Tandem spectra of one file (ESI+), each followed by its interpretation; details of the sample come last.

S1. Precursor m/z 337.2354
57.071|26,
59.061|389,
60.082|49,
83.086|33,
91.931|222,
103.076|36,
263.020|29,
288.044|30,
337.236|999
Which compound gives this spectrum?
Ion formula C18H34NaO4+; adduct and structure open. Another ion of the same compound would help confirm this. Retention time: 4.5 min.

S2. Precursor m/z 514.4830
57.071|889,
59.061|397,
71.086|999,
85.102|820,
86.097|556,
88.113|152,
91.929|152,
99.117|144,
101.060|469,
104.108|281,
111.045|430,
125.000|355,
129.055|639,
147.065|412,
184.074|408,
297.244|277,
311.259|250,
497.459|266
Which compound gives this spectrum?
Tentative formulas, best first: C31H64NO4+ (score 0.89, explains 78%). Assuming C31H64NO4+: assigned ions: 497.459 C31H61O4+, 147.065 C6H11O4+, 129.055 C6H9O3+, 111.045 C6H7O2+, 101.060 C5H9O2+, 99.117 C7H15+, 85.102 C6H13+, 71.086 C5H11+, 57.071 C4H9+. Mass differences fit NH3 to 497.459. Retention time: 4.5 min.

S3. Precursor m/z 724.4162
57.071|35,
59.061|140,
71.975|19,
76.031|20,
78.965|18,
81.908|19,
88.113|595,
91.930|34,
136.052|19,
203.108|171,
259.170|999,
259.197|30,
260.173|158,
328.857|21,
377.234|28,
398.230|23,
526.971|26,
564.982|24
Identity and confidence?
Tentative formulas, best first: C38H59N3NaO9+ (score 0.08, explains 73%). By mass alone: 88.113 C5H14N+, 59.061 C2H7N2+. Retention time: 4.5 min.

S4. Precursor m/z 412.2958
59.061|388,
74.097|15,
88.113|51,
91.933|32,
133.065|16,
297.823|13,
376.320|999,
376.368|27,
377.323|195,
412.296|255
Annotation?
Mass differences fit HCl to 376.320. By mass alone: 88.113 C5H14N+, 59.061 C2H7N2+. Retention time: 4.5 min.

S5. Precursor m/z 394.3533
57.071|10,
59.061|999,
71.086|26,
89.060|543,
91.930|24,
103.039|17,
107.071|29,
133.086|188,
151.097|32,
177.113|32,
195.123|589 <C8H19O5+>,
196.127|35,
377.326|24
What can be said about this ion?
C21H48NO5+; most likely C21H44O5 as [M+NH4]+. No structure assigned. Retention time: 4.5 min.
Ranked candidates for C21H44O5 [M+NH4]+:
0.31 2-[2-[2-(2-tridecoxyethoxy)ethoxy]ethoxy]ethanol, CCCCCCCCCCCCCOCCOCCOCCOCCO
0.03 CCCCCCCCCCCC(C)OCCOCCOCCOCCO (in silico)
0.66 none of these

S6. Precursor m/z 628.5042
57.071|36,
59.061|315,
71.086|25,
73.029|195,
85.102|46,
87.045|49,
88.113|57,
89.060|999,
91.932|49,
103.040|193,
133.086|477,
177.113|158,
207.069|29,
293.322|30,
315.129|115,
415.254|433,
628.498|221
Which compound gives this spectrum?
By mass alone: 103.040 C4H7O3+, 89.060 C4H9O2+, 88.113 C5H14N+, 73.029 C3H5O2+, 59.061 C2H7N2+. Retention time: 4.5 min.

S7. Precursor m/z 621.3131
57.071|57 <C4H9+>,
59.061|47,
69.035|49,
83.050|210 <C5H7O+>,
88.113|15,
91.933|21,
147.118|62 <C11H15+>,
151.016|13 <C4H8O4P+>,
175.016|17 <C6H8O4P+>,
227.047|62 <C10H12O4P+>,
253.135|39,
283.108|14,
433.155|218 <C19H31O7P2+>,
434.162|13,
440.717|13,
565.250|225 <C29H43O7P2+ (loss of C4H8)>,
566.255|45,
621.312|999 <C33H51O7P2+ precursor>
Which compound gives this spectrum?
Tentative composition C33H51O7P2+. Retention time: 4.5 min.
Ranked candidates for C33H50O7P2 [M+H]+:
0.30 CC(C)(C)c1ccc(OP2OCC3(CO2)COP(=O)(Oc2ccc(C(C)(C)C)cc2C(C)(C)C)OC3)c(C(C)(C)C)c1
0.70 none of these

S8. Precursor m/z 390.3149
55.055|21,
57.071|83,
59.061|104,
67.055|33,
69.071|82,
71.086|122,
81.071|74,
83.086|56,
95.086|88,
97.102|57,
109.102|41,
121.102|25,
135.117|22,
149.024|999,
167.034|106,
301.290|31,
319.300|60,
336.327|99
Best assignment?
By mass alone: 97.102 C7H13+, 95.086 C7H11+, 83.086 C6H11+, 81.071 C6H9+, 71.086 C5H11+, 69.071 C5H9+, 59.061 C2H7N2+, 57.071 C4H9+. Retention time: 4.5 min.

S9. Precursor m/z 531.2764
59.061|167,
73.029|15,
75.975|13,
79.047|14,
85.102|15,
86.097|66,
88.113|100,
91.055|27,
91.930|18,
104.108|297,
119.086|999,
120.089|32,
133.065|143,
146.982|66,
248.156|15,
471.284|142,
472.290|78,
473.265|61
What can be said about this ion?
By mass alone: 119.086 C9H11+, 104.108 C5H14NO+, 88.113 C5H14N+, 86.097 C5H12N+, 59.061 C2H7N2+. Retention time: 4.6 min.

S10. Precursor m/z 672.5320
54.893|51,
57.071|59 <C4H9+>,
59.061|459,
73.029|228 <C3H5O2+>,
81.071|48 <C6H9+>,
87.045|76 <C4H7O2+>,
88.113|134,
89.060|999 <C4H9O2+>,
91.932|76,
102.129|56,
133.086|619 <C6H13O3+>,
134.034|61,
177.112|84 <C8H17O4+>,
459.281|359 <C20H43O11+>,
549.142|58,
549.888|63
Which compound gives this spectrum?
Tentative composition C34H74NO11+. A better scan would help confirm this. Retention time: 4.6 min.
Ranked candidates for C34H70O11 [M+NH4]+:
0.21 CCCCCCCCCCCCCCOCCOCCOCCOCCOCCOCCOCCOCCOCCOCCO
0.08 CCCCCCCCOCCOCCOCCOCCOCCOCCOCCOCCOCCOCCOCCCCCC
0.71 none of these

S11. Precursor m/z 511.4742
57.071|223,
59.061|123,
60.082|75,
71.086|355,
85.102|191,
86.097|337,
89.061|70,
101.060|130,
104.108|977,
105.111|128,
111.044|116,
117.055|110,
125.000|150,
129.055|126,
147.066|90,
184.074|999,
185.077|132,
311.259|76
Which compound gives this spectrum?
By mass alone: 117.055 C5H9O3+, 104.108 C5H14NO+, 89.061 C4H9O2+, 86.097 C5H12N+, 85.102 C6H13+, 71.086 C5H11+, 60.082 C3H10N+, 59.061 C2H7N2+, 57.071 C4H9+. Retention time: 4.6 min.

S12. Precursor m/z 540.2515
57.071|39,
59.061|260,
71.086|30,
73.029|63 <C3H5O2+>,
88.113|59,
89.060|186,
91.928|29,
91.934|37,
103.040|999 <C4H7O3+>,
104.108|67,
133.087|90,
315.129|224 <C17H25Cl2O+>,
327.201|22,
329.145|18,
341.181|68 <C20H31Cl2+>,
359.154|40 <C19H29Cl2O2+>,
482.362|22,
540.244|42
What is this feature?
Tentative composition C25H44Cl2NO7+. Retention time: 4.6 min.

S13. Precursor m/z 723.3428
57.071|10,
59.061|57,
60.082|9,
71.050|15 <C4H7O+>,
83.050|55 <C5H7O+>,
88.113|55,
102.128|248,
103.132|21,
113.000|18,
189.032|269,
241.062|28,
245.094|68,
323.139|69,
393.182|30,
401.210|29,
423.193|61,
517.174|23 <C21H36NaO9P2+>,
723.341|999 <C35H58NaO10P2+ precursor>
What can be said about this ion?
C35H58NaO10P2+; most likely C35H58O10P2 as [M+Na]+. No structure assigned. Another ion of the same compound would help confirm this. Retention time: 4.6 min.

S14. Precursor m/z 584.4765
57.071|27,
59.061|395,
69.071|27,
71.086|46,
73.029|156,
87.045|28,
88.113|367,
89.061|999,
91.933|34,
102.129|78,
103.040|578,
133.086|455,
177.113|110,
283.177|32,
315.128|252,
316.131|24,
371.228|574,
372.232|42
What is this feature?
By mass alone: 103.040 C4H7O3+, 102.129 C6H16N+, 89.061 C4H9O2+, 88.113 C5H14N+, 73.029 C3H5O2+, 59.061 C2H7N2+. Retention time: 4.6 min.

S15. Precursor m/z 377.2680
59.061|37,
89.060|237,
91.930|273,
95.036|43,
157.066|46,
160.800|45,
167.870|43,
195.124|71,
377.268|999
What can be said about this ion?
Ion formula C21H38NaO4+; adduct and structure open. Another ion of the same compound would help confirm this. Retention time: 4.6 min.

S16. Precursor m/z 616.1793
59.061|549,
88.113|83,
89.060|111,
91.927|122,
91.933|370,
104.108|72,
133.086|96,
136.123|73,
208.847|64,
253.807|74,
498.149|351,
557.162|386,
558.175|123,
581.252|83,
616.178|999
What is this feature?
By mass alone: 104.108 C5H14NO+, 89.060 C4H9O2+, 88.113 C5H14N+, 59.061 C2H7N2+. Retention time: 4.6 min.

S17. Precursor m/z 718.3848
57.071|79 <C4H9+>,
71.050|78 <C4H7O+>,
77.930|38,
83.050|348 <C5H7O+>,
91.933|33,
101.060|69 <C5H9O2+>,
189.032|999 <C7H10O4P+>,
190.035|35,
241.063|442 <C11H14O4P+>,
242.066|36,
245.094|551 <C11H18O4P+>,
246.098|37,
257.095|26,
301.158|30,
401.210|913 <C20H34O6P+>,
402.214|113,
701.359|933 <C35H59O10P2+ (loss of NH3)>,
702.363|217
Identity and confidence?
C35H62NO10P2+; most likely C35H58O10P2 as [M+NH4]+. No structure assigned. Retention time: 4.6 min.
Ranked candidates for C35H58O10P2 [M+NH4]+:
0.13 COP(=O)(OCC(CO)(CO)COP(=O)(OC)Oc1ccc(C(C)(C)C)cc1C(C)(C)C)Oc1ccc(C(C)(C)C)cc1C(C)(C)C (in silico)
0.87 none of these

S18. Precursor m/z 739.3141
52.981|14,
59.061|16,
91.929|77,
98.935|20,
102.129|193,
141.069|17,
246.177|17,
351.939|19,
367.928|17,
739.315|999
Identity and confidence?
Tentative composition C35H58KO10P2+. Another ion of the same compound would help confirm this. Retention time: 4.6 min.

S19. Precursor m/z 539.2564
59.061|67,
79.055|72 <C6H7+>,
88.113|60,
89.061|131,
91.055|77 <C7H7+>,
91.930|67,
103.040|285 <C4H7O3+>,
107.050|585 <C7H7O+>,
117.070|58 <C9H9+>,
131.050|76 <C9H7O+>,
131.086|203 <C10H11+>,
133.086|59,
159.081|999 <C11H11O+>,
175.016|256,
231.079|128,
315.128|78,
483.193|86 <C20H38KNaO7P+ (loss of C4H8)>,
539.260|130 <C24H46KNaO7P+ precursor>
Annotation?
Tentative composition C24H46KNaO7P+. Another ion of the same compound would help confirm this. Retention time: 4.6 min.

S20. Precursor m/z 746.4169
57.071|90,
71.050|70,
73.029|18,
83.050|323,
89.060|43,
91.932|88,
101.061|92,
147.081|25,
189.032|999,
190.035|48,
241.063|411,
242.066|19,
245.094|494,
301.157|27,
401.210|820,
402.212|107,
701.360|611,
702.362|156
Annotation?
Mass differences fit C2H7N to 701.360. By mass alone: 57.071 C4H9+. Retention time: 4.6 min.

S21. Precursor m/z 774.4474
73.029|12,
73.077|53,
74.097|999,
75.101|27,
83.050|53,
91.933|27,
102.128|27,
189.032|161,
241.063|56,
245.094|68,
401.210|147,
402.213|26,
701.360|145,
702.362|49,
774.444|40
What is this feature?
By mass alone: 74.097 C4H12N+, 73.077 C3H9N2+. Retention time: 4.6 min.

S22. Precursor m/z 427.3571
57.071|116 <C4H9+>,
59.061|80,
69.071|310 <C5H9+>,
71.087|109 <C5H11+>,
81.071|75 <C6H9+>,
83.086|169 <C6H11+>,
85.029|174 <C4H5O2+>,
88.113|85,
91.929|107,
95.086|84 <C7H11+>,
97.102|77 <C7H13+>,
129.055|68,
163.113|76 <C11H15O+>,
165.091|999 <C10H13O2+>,
191.107|68 <C12H15O2+>,
203.107|72 <C13H15O2+>,
205.123|210 <C13H17O2+>,
427.359|225 <C29H47O2+ precursor>
What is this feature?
Tentatively CC(C)=CCCC(C)=CCCC(C)CCCC1(C)CCc2c(C)c(O)c(C)c(C)c2O1 or a related isomer (C29H46O2, [M+H]+). Likely class: Prenol lipids. Retention time: 4.6 min.
Ranked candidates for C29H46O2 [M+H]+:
0.42 CC(C)=CCCC(C)=CCCC(C)CCCC1(C)CCc2c(C)c(O)c(C)c(C)c2O1
0.58 none of these

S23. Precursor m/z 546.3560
57.071|71 <C4H9+>,
71.087|75 <C5H11+>,
81.070|32,
85.102|46 <C6H13+>,
86.097|224 <C5H12N+>,
95.086|39,
104.108|103 <C5H14NO+>,
109.102|28,
146.982|492 <C2H5NaO4P+>,
184.074|49,
185.071|125,
228.232|31,
229.061|466 <C8H15NaO4P+>,
261.088|999 <C9H19NaO5P+>,
341.306|195 <C21H41O3+>,
487.281|243 <C23H45NaO7P+ (loss of C3H9N)>,
488.284|40,
546.354|429 <C26H54NNaO7P+ precursor>
Which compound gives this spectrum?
Likely the lipid LPC 18:0 (C26H54NO7P, [M+Na]+). Retention time: 4.7 min.

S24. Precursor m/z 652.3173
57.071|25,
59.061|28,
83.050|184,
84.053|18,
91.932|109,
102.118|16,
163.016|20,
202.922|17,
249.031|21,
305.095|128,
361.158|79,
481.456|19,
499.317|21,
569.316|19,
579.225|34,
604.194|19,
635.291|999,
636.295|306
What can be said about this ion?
Tentative formulas, best first: C42H42N3O4+ (score 0.40, explains 73%). Mass differences fit NH3 to 635.291. Retention time: 4.7 min.

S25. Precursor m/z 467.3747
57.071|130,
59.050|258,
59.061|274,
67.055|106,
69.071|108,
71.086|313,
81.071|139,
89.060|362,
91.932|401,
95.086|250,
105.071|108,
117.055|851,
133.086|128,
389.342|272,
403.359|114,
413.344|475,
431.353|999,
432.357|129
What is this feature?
Mass differences fit 2 H2O to 431.353, 3 H2O to 413.344, CH2O2 + H2O to 403.359. By mass alone: 117.055 C5H9O3+, 105.071 C8H9+, 95.086 C7H11+, 89.060 C4H9O2+, 81.071 C6H9+, 71.086 C5H11+, 69.071 C5H9+, 67.055 C5H7+, 59.061 C2H7N2+, 59.050 C3H7O+, 57.071 C4H9+. Retention time: 4.7 min.

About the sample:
Organism or sample type: Homo sapiens
Mass spectrometer: Q-Exactive
Preparation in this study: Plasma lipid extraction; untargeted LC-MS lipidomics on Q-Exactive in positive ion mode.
Method: positive mode LC-MS, Q-Exactive
Material: plasma
Clinical group: normal control
Study: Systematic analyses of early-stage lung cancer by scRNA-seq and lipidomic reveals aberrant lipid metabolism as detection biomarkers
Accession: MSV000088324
